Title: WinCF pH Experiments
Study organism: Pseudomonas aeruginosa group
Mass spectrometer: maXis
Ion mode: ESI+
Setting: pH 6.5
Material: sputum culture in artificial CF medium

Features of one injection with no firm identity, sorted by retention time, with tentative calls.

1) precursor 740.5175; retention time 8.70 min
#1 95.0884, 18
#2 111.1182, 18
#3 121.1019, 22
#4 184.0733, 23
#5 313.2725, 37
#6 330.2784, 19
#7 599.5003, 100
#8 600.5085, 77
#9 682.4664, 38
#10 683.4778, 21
Best ion formula, uncertain: C41H75NO8P+. This scan alone may not settle the call.

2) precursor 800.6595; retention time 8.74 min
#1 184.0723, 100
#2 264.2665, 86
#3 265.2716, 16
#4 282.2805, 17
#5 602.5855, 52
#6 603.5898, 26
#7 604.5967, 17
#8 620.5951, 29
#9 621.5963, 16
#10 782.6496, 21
Losses from the precursor: H2O to 782.6496, C6H12O6 to 620.5951.

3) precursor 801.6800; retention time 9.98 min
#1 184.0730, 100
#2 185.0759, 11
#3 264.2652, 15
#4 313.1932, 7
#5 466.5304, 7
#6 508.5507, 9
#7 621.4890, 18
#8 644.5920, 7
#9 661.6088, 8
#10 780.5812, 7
A weak lead: SM 41:1;O2, C46H93N2O6P, [M+H]+.

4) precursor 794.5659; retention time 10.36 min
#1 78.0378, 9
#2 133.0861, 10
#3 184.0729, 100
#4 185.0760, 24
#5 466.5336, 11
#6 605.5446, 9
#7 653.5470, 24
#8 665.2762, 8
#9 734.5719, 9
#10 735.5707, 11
Best ion formula, uncertain: C45H81NO8P+.
Peak assignments: 735.5707 C44H80O6P+ loss of CHNO2; 466.5336 C32H68N+

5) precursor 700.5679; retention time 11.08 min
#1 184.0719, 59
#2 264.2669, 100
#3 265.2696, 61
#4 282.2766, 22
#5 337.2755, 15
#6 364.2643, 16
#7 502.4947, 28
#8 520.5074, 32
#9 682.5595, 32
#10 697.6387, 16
Losses from the precursor: H2O to 682.5595.

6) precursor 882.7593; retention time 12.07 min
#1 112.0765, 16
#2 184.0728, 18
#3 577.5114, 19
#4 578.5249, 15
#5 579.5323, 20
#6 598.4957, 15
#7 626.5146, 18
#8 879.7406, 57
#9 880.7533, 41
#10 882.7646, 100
Small ions: 112.0765 C6H10NO+.

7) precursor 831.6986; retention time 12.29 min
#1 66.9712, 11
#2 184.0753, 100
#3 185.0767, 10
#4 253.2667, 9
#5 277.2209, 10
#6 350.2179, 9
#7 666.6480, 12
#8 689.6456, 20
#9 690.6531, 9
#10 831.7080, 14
Ion C47H96N2O7P+, likely [M+H]+ of C47H95N2O7P; structure open. This scan alone may not settle the call.
Peak assignments: 690.6531 C41H89NO4P+

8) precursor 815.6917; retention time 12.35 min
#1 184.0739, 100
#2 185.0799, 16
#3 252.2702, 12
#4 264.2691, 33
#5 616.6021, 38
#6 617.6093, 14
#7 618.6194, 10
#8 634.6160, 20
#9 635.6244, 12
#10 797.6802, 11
Losses from the precursor: H2O to 797.6802, C6H12O6 to 635.6244.

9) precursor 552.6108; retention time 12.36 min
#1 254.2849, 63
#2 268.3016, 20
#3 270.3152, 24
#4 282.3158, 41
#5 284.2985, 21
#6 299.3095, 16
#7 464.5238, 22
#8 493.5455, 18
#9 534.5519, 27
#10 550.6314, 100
Best ion formula, uncertain: C37H78NO+. This scan alone may not settle the call. Much of the strong signal is not assigned to this ion.

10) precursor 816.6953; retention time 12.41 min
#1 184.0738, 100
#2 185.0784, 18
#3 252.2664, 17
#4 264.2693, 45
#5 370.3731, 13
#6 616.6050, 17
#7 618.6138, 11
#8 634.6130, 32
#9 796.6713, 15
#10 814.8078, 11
A weak lead: SM 41:2;O2, C46H91N2O6P, [M+NH4]+.
Peak assignments: 618.6138 C41H80NO2+; 616.6050 C41H78NO2+; 264.2693 C18H34N+

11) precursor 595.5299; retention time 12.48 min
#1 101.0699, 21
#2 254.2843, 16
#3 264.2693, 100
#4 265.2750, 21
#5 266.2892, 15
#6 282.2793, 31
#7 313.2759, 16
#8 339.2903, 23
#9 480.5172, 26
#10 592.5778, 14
Small ions: 101.0699 C4H9N2O+.
